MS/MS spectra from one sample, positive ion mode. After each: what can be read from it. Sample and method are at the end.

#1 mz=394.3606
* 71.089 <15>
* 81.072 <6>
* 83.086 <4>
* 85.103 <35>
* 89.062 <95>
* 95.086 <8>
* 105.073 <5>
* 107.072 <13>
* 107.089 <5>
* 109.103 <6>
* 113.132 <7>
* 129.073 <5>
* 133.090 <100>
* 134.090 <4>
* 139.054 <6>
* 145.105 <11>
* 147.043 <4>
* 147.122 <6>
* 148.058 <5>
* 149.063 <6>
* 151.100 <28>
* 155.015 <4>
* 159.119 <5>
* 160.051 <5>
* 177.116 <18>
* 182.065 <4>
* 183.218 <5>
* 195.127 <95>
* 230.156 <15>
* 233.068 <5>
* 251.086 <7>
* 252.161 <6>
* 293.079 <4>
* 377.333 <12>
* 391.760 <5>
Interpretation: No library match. No formula scored well. Neutral losses: NH3 to 377.333. By mass alone: 113.132 C8H17+, 109.103 C8H13+, 85.103 C6H13+, 81.072 C6H9+. Elutes at 7.5 min.

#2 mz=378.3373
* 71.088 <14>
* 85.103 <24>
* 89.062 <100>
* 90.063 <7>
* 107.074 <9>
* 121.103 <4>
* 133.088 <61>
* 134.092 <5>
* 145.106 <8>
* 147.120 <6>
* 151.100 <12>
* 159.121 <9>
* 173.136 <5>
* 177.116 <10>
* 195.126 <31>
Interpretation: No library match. No formula scored well. By mass alone: 89.062 C4H9O2+, 85.103 C6H13+. Elutes at 7.5 min.

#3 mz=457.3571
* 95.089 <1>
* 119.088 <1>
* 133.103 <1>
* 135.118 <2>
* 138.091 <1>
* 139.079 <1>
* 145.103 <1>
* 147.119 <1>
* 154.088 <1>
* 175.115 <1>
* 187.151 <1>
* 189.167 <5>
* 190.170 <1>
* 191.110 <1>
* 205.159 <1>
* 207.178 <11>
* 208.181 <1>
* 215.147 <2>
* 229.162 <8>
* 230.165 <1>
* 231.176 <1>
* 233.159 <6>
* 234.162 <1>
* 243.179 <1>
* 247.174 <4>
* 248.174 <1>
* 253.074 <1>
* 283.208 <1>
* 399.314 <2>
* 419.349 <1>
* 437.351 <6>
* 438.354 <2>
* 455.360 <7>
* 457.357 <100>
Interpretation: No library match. No formula scored well. Neutral losses: HF to 437.351. By mass alone: 135.118 C10H15+. Elutes at 7.6 min.

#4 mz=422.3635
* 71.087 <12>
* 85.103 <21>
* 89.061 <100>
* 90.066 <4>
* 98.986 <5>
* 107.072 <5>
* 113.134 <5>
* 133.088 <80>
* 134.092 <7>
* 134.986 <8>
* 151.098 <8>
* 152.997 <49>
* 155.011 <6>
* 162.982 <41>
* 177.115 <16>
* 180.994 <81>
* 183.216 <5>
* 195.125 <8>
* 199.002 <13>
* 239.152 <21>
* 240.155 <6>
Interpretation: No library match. No formula scored well. By mass alone: 113.134 C8H17+, 89.061 C4H9O2+, 85.103 C6H13+, 71.087 C5H11+. Elutes at 7.6 min.

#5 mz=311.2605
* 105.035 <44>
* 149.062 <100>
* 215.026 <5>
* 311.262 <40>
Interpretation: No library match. Ranked ion formulas (unconfirmed): C19H35O3+ (68% of fragment height). Elutes at 7.7 min.

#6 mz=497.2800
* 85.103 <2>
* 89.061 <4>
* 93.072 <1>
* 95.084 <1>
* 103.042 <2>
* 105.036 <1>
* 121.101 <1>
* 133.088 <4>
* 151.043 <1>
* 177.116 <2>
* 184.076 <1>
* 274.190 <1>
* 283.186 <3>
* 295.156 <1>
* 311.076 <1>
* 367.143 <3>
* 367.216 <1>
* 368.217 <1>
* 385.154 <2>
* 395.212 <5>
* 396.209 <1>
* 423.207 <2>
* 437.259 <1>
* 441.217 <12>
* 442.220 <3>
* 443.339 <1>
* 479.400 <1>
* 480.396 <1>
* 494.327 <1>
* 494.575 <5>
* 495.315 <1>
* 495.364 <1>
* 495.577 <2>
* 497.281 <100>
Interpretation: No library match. No formula scored well. Neutral losses: C4H8 to 441.217. By mass alone: 93.072 C7H9+, 89.061 C4H9O2+, 85.103 C6H13+. Elutes at 7.7 min.

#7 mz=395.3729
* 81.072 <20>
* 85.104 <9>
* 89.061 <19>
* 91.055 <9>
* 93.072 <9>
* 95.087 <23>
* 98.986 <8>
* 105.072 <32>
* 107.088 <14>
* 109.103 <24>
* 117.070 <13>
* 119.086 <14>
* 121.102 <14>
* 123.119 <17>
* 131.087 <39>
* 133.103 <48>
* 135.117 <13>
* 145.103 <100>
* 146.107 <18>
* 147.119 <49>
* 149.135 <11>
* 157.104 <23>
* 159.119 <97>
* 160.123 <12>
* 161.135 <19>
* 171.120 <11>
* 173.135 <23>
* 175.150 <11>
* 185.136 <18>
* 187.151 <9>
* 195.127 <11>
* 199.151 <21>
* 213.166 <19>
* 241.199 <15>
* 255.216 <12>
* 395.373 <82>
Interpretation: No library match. No formula scored well. By mass alone: 149.135 C11H17+, 123.119 C9H15+, 121.102 C9H13+, 109.103 C8H13+, 95.087 C7H11+, 93.072 C7H9+, 89.061 C4H9O2+, 81.072 C6H9+. Elutes at 7.8 min.

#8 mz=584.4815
* 71.086 <5> <C5H11+>
* 85.103 <17> <C6H13+>
* 87.046 <6>
* 89.062 <58> <C4H9O2+>
* 99.119 <5> <C7H15+>
* 111.119 <8>
* 113.133 <5> <C8H17+>
* 117.090 <7> <C6H13O2+>
* 123.119 <4> <C9H15+>
* 127.149 <9> <C9H19+>
* 133.088 <100> <C6H13O3+>
* 134.091 <7>
* 141.165 <8> <C10H21+>
* 149.064 <7>
* 153.091 <5> <C9H13O2+>
* 171.103 <4> <C9H15O3+>
* 177.058 <7>
* 177.116 <30>
* 178.118 <7>
* 189.114 <5> <C9H17O4+>
* 197.229 <12> <C14H29+>
* 221.143 <11>
* 241.255 <6> <C16H33O+>
* 270.320 <18>
* 283.181 <5>
* 285.285 <10>
* 330.317 <4>
* 371.233 <21> <C16H35O9+>
* 372.245 <6>
* 483.377 <11>
* 558.022 <4>
* 567.454 <29> <C30H63O9+ (loss of NH3)>
* 568.467 <10>
* 581.406 <5>
* 582.378 <4>
* 584.484 <17>
Interpretation: Ion formula probably C30H66NO9+. A better scan would help confirm this. Elutes at 7.8 min.

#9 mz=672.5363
* 71.088 <10>
* 89.062 <50>
* 90.064 <7>
* 97.101 <9> <C7H13+>
* 99.119 <14>
* 111.119 <8>
* 133.088 <100>
* 134.092 <6>
* 141.167 <10>
* 163.077 <13> <C10H11O2+>
* 177.115 <43>
* 197.228 <31> <C14H29+>
* 221.142 <12>
* 227.127 <8> <C12H19O4+>
* 228.135 <6>
* 241.253 <8> <C16H33O+>
* 265.166 <8> <C12H25O6+>
* 285.277 <8> <C18H37O2+>
* 327.201 <7> <C14H31O8+>
* 329.315 <13>
* 337.104 <11>
* 355.287 <6> <C21H39O4+>
* 459.288 <23>
* 485.334 <8>
* 655.508 <18>
* 669.347 <16>
* 669.453 <13>
* 670.053 <6>
* 670.397 <12>
* 670.500 <8>
* 670.716 <9>
* 672.536 <33> <C38H74NO8+ precursor>
Interpretation: Ion formula probably C38H74NO8+. A better scan would help confirm this. Elutes at 7.9 min.

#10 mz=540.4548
* 71.088 <6>
* 85.102 <18> <C6H13+>
* 87.045 <7> <C4H7O2+>
* 89.062 <65>
* 93.073 <6>
* 95.087 <6> <C7H11+>
* 99.118 <9> <C7H15+>
* 113.136 <8>
* 117.093 <12> <C6H13O2+>
* 123.120 <5>
* 127.150 <8>
* 133.089 <100>
* 134.091 <13>
* 141.167 <6>
* 149.138 <4>
* 177.114 <60>
* 178.118 <6>
* 197.230 <12>
* 198.235 <4>
* 221.140 <10>
* 227.134 <6>
* 239.152 <7> <C11H19N4O2+>
* 283.180 <6>
* 327.205 <25> <C15H27N4O4+>
* 328.212 <5>
* 329.314 <5> <C19H41N2O2+>
* 340.324 <7> <C21H42NO2+>
* 505.338 <8>
* 523.428 <27> <C29H55N4O4+ (loss of NH3)>
* 524.434 <5>
* 537.344 <9>
* 537.378 <8>
* 538.344 <6>
* 538.387 <5>
* 540.454 <8> <C29H58N5O4+ precursor>
Interpretation: Ion formula probably C29H58N5O4+. The call may need more than this one scan. Elutes at 7.9 min.

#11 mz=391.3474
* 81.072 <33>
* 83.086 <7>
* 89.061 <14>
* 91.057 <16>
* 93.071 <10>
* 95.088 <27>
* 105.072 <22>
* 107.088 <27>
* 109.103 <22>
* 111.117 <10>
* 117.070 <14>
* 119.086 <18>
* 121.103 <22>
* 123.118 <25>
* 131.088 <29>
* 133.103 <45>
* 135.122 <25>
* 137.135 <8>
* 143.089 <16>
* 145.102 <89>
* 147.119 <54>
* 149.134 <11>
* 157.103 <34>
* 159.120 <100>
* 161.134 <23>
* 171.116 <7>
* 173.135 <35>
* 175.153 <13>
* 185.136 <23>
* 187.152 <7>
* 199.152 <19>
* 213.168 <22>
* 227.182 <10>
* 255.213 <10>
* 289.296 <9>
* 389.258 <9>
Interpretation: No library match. No formula scored well. By mass alone: 149.134 C11H17+, 137.135 C10H17+, 123.118 C9H15+, 121.103 C9H13+, 111.117 C8H15+, 109.103 C8H13+, 93.071 C7H9+, 89.061 C4H9O2+, 83.086 C6H11+. Elutes at 7.9 min.

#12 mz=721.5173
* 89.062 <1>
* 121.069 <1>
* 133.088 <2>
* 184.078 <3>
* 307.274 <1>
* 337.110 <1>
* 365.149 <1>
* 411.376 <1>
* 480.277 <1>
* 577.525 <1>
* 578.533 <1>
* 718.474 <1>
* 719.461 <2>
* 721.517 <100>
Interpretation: Ion formula probably C36H74NaO12+. This ion alone may not settle the call. Elutes at 8.0 min.

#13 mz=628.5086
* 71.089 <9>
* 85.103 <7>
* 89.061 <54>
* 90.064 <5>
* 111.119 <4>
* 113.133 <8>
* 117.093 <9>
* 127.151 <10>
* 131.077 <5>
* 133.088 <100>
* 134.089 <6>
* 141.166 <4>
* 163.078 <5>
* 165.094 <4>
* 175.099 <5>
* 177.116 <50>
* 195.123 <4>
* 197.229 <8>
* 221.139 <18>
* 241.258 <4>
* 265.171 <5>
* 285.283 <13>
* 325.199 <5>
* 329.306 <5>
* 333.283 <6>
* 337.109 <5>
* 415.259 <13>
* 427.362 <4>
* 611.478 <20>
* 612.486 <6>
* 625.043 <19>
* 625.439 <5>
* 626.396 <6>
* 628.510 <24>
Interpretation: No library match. No formula scored well. By mass alone: 117.093 C6H13O2+, 113.133 C8H17+, 89.061 C4H9O2+, 85.103 C6H13+. Elutes at 8.1 min.

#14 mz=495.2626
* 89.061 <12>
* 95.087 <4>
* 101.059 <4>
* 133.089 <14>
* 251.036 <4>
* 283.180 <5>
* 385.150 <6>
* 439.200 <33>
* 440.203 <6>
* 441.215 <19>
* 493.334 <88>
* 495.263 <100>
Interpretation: Ion formula probably C30H40O4P+. A better scan would help confirm this. Elutes at 8.1 min.

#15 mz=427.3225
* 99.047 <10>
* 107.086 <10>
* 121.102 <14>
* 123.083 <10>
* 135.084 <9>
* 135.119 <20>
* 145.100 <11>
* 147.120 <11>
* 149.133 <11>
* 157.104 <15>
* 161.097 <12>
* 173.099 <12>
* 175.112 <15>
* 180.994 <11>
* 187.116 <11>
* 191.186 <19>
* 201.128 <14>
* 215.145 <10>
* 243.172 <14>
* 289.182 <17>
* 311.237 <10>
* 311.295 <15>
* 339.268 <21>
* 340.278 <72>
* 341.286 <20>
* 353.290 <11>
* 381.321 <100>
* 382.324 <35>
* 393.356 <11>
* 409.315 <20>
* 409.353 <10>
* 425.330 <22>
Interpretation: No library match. Ranked ion formulas (unconfirmed): C28H43O3+ (74% of fragment height). Under C28H43O3+: assigned ions: 409.315 C28H41O2+, 381.321 C27H41O+, 341.286 C24H37O+, 339.268 C24H35O+, 311.295 C20H39O2+, 311.237 C22H31O+, 289.182 C18H25O3+, 243.172 C17H23O+, 215.145 C15H19O+, 201.128 C14H17O+, 175.112 C12H15O+, 173.099 C12H13O+, 161.097 C11H13O+, 149.133 C11H17+, 121.102 C9H13+, 107.086 C8H11+. Neutral losses: H2O to 409.315, CH2O2 to 381.321. Elutes at 8.1 min.

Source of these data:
Organism: Homo sapiens
Acquired on: maXis
Preparation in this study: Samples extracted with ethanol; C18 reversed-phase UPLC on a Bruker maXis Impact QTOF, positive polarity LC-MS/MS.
Material: oral cavity swab
Method: C18 RP-UPLC maXis Impact positive mode
Clinical group: healthy late preterm infant
